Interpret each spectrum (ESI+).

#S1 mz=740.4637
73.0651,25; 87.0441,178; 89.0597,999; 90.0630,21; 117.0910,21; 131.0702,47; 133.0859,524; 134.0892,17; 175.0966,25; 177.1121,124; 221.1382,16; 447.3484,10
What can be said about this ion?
[M+NH4]+ of C32H66O17, probably HO-PEG16-OH, OCCOCCOCCOCCOCCOCCOCCOCCOCCOCCOCCOCCOCCOCCOCCOCCO. Class: Organooxygen compounds. RT 3.3 min.
Annotated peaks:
- 87.0441 = C4H7O2+
- 89.0597 = C4H9O2+ (*CCOCCO)
- 131.0702 = C6H11O3+
- 177.1121 = C8H17O4+ (*CCOCCOCCOCCO)
Candidates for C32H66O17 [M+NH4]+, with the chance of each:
- 84% HO-PEG16-OH, OCCOCCOCCOCCOCCOCCOCCOCCOCCOCCOCCOCCOCCOCCOCCOCCO
- 16% something else

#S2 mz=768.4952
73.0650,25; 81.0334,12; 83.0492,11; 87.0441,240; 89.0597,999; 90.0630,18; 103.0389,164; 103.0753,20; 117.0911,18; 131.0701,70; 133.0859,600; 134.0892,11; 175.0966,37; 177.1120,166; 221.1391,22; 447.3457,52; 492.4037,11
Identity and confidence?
Ion C34H74NO17+, likely [M+NH4]+ of C34H70O17; structure open. Class: Organooxygen compounds. RT 3.3 min.
Annotated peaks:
- 87.0441 = C4H7O2+
- 89.0597 = C4H9O2+
- 103.0389 = C4H7O3+
- 131.0701 = C6H11O3+
- 177.1120 = C8H17O4+
Candidates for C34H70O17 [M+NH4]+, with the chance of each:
- 7% CCC(CO)(COCCOCCOCCOCCOCCOCCOCCO)COCCOCCOCCOCCOCCOCCOCCO (in silico)
- 4% CCC(COCCOCCOCCOCCO)(COCCOCCOCCOCCOCCO)COCCOCCOCCOCCOCCO (in silico)
- 89% something else

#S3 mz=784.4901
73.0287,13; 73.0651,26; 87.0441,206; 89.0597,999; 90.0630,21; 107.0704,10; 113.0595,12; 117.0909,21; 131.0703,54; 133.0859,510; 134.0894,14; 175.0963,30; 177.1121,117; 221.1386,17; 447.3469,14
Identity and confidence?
[M+NH4]+ of C34H70O18, probably HO-PEG17-OH, OCCOCCOCCOCCOCCOCCOCCOCCOCCOCCOCCOCCOCCOCCOCCOCCOCCO. Class: Organooxygen compounds. RT 3.3 min.
Annotated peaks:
- 87.0441 = C4H7O2+
- 89.0597 = C4H9O2+ (*CCOCCO)
- 131.0703 = C6H11O3+
- 177.1121 = C8H17O4+ (*CCOCCOCCOCCO)
Candidates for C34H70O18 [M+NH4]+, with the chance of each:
- 87% HO-PEG17-OH, OCCOCCOCCOCCOCCOCCOCCOCCOCCOCCOCCOCCOCCOCCOCCOCCOCCO
- 13% something else

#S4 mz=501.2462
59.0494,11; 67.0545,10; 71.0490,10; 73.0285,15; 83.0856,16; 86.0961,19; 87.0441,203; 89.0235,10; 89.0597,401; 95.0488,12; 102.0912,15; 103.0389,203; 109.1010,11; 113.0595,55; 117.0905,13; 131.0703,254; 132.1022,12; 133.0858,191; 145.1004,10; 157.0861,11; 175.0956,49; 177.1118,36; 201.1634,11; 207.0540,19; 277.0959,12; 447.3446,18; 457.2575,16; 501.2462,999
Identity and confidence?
Tentative composition C26H38NaO8+. RT 3.3 min.
Annotated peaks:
- 83.0856 = C6H11+
- 87.0441 = C4H7O2+
- 89.0597 = C4H9O2+
- 103.0389 = C4H7O3+
- 113.0595 = C6H9O2+
- 131.0703 = C6H11O3+
- 175.0956 = C8H15O4+
- 177.1118 = C8H17O4+
- 457.2575 = C25H38NaO6+ (CO2 lost)
- 501.2462 = C26H38NaO8+ (precursor)

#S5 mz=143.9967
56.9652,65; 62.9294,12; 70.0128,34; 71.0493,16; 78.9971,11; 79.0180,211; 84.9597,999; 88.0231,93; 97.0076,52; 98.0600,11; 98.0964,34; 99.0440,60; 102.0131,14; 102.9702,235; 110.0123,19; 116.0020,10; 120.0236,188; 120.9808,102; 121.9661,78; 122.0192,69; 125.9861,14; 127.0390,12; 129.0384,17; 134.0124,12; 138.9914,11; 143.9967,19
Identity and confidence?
Reads as inorganic or metal-containing ion. RT 3.4 min.

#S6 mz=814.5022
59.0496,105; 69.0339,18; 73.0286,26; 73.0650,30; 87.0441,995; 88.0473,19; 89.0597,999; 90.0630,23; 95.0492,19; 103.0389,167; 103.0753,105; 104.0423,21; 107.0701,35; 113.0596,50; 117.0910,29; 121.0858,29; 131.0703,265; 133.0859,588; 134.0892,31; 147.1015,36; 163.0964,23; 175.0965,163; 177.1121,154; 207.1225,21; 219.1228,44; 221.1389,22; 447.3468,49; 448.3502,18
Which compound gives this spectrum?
Ion C35H76NO19+, likely [M+NH4]+ of C35H72O19; structure open. A better scan would help confirm this. RT 3.4 min.
Annotated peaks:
- 59.0496 = C3H7O+
- 87.0441 = C4H7O2+
- 89.0597 = C4H9O2+
- 103.0389 = C4H7O3+
- 103.0753 = C5H11O2+
- 113.0596 = C6H9O2+
- 131.0703 = C6H11O3+
- 175.0965 = C8H15O4+
- 177.1121 = C8H17O4+
- 219.1228 = C10H19O5+
- 447.3468 = C28H47O4+
Candidates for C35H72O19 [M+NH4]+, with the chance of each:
- 6% OCCOCCOCCOCCOCCOCCOCCOCCOCCOCCOCCOCCOCCOCCOCCOCCOCC(O)CO (in silico)
- 4% OCCOCCOCCOCCOCC(COCCOCCOCCO)(COCCOCCOCCOCCO)COCCOCCOCCOCCO
- 90% something else

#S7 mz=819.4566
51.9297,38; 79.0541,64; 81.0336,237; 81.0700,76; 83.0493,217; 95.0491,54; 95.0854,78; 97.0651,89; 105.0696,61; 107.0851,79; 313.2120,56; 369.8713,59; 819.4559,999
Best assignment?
Ion C35H72NaO19+, likely [M+Na]+ of C35H72O19; structure open. Another ion of the same compound would help confirm this. RT 3.4 min.
Annotated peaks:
- 79.0541 = C6H7+
- 81.0336 = C5H5O+
- 81.0700 = C6H9+
- 83.0493 = C5H7O+
- 95.0491 = C6H7O+
- 95.0854 = C7H11+
- 97.0651 = C6H9O+
- 105.0696 = C8H9+
- 107.0851 = C8H11+
- 819.4559 = C35H72NaO19+ (precursor)

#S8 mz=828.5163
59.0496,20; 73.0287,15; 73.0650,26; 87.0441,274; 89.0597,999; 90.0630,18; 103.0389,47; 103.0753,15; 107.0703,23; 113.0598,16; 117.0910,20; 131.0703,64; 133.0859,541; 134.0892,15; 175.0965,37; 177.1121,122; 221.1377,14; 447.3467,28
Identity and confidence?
[M+NH4]+ of C36H74O19, probably OCCOCCOCCOCCOCCOCCOCCOCCOCCOCCOCCOCCOCCOCCOCCOCCOCCOCCO. Class: Organooxygen compounds. RT 3.4 min.
Annotated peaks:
- 87.0441 = C4H7O2+
- 89.0597 = C4H9O2+ (*CCOCCO)
- 103.0389 = C4H7O3+
- 131.0703 = C6H11O3+
- 177.1121 = C8H17O4+ (*CCOCCOCCOCCO)
Candidates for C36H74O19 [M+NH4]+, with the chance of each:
- 70% OCCOCCOCCOCCOCCOCCOCCOCCOCCOCCOCCOCCOCCOCCOCCOCCOCCOCCO
- 30% something else

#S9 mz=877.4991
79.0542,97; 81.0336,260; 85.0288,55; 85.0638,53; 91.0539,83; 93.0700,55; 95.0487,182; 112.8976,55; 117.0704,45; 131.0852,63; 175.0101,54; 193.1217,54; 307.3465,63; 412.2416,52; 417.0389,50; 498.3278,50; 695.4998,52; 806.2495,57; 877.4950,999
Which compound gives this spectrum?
[M+Na]+ of C38H78O20; best candidate, uncertain: OCCOCCOCCOCCOCCOCCOCCOCCOCCOCCOCCOCCOCCOCCOCCOCCOCCOCCOCCO. Class: Organooxygen compounds. Another ion of the same compound would help confirm this. RT 3.4 min.
Annotated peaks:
- 79.0542 = C6H7+
- 81.0336 = C5H5O+
- 85.0288 = C4H5O2+
- 85.0638 = C5H9O+
- 91.0539 = C7H7+
- 93.0700 = C7H9+
- 95.0487 = C6H7O+
- 117.0704 = C9H9+
- 131.0852 = C10H11+
- 193.1217 = C12H17O2+
- 877.4950 = C38H78NaO20+ (precursor)

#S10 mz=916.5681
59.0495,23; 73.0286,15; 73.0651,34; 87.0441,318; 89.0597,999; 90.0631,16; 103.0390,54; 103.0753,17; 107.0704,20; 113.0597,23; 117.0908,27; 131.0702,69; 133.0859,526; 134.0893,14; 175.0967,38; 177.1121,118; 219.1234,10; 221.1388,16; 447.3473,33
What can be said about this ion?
[M+NH4]+ of C40H82O21, probably OCCOCCOCCOCCOCCOCCOCCOCCOCCOCCOCCOCCOCCOCCOCCOCCOCCOCCOCCOCCO. Class: Organooxygen compounds. RT 3.5 min.
Annotated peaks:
- 87.0441 = C4H7O2+
- 89.0597 = C4H9O2+ (*CCOCCO)
- 103.0390 = C4H7O3+
- 131.0702 = C6H11O3+
- 177.1121 = C8H17O4+ (*CCOCCOCCOCCO)
Candidates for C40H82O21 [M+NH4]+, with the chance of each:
- 77% OCCOCCOCCOCCOCCOCCOCCOCCOCCOCCOCCOCCOCCOCCOCCOCCOCCOCCOCCOCCO
- 23% something else

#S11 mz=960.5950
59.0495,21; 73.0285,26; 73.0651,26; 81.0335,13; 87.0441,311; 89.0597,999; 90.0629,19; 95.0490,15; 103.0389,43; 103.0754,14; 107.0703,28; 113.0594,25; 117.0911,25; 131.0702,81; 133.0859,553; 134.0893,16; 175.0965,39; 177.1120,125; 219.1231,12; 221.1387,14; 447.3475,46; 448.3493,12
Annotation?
[M+NH4]+ of C42H86O22, probably OCCOCCOCCOCCOCCOCCOCCOCCOCCOCCOCCOCCOCCOCCOCCOCCOCCOCCOCCOCCOCCO. A better scan would help confirm this. RT 3.5 min.
Annotated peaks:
- 87.0441 = C4H7O2+
- 89.0597 = C4H9O2+ (*CCOCCO)
- 103.0389 = C4H7O3+
- 131.0702 = C6H11O3+
- 177.1120 = C8H17O4+ (*CCOCCOCCOCCO)
- 447.3475 = C28H47O4+
Candidates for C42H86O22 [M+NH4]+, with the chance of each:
- 72% OCCOCCOCCOCCOCCOCCOCCOCCOCCOCCOCCOCCOCCOCCOCCOCCOCCOCCOCCOCCOCCO
- 28% something else

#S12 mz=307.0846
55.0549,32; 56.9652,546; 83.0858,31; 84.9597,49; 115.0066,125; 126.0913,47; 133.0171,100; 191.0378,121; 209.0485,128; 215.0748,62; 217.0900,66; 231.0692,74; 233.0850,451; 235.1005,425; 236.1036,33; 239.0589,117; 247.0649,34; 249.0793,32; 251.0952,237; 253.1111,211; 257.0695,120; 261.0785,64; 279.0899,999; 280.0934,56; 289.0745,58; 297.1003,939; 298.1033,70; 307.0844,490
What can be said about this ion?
Reads as calcium adduct ion (CaC14H19O5+). RT 3.6 min.

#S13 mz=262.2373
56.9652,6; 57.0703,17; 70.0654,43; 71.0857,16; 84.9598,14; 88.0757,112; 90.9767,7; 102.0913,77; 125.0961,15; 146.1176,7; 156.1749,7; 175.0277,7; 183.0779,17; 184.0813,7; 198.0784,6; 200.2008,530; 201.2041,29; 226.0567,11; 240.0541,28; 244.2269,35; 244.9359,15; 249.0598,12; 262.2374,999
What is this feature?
[M+H]+ of C14H31NO3; best candidate, uncertain: 2-[2-(2-hydroxyethoxy)ethyl-octylamino]ethanol, CCCCCCCCN(CCO)CCOCCO. Class: Organonitrogen compounds. RT 3.7 min.
Annotated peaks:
- 70.0654 = C4H8N+ (C10H24O3 lost)
- 88.0757 = C4H10NO+ (C10H22O2 lost)
- 102.0913 = C5H12NO+ (C9H20O2 lost)
- 200.2008 = C12H26NO+ (C2H6O2 lost)
- 244.2269 = C14H30NO2+ (H2O lost)
- 262.2374 = C14H32NO3+ (precursor)
Candidates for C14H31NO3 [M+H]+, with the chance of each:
- 70% 2-[2-(2-hydroxyethoxy)ethyl-octylamino]ethanol, CCCCCCCCN(CCO)CCOCCO
- 30% something else

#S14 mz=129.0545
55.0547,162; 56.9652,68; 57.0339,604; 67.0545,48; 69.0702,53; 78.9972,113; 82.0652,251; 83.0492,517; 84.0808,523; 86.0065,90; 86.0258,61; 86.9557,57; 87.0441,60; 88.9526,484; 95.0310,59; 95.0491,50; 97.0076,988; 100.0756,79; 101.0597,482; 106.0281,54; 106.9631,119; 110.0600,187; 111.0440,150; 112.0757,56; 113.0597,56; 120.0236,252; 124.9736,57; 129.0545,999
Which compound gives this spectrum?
Precursor loses H2O to 111.0440, CO to 101.0597, CH2O2 to 83.0492, C2H2O3 to 55.0547. Small ions: 113.0597 C6H9O2+, 111.0440 C6H7O2+, 101.0597 C5H9O2+, 95.0491 C6H7O+, 87.0441 C4H7O2+, 83.0492 C5H7O+, 69.0702 C5H9+, 57.0339 C3H5O+, 55.0547 C4H7+. RT 3.7 min.

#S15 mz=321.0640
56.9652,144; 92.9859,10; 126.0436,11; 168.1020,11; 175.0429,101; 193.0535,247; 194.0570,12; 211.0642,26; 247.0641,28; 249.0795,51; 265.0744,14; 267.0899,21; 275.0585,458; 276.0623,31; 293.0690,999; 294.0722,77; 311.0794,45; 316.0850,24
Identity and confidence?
Reads as calcium adduct ion (CaC14H17O6+). RT 3.8 min.

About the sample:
Organism: Homo sapiens
Instrument: Q Exactive
Study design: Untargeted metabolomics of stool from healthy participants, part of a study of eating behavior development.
Sample metadata: method: C18 RP-UHPLC, Q Exactive, positive mode; extract: ethanol-water (9:1); clinical group: healthy; material: stool
Data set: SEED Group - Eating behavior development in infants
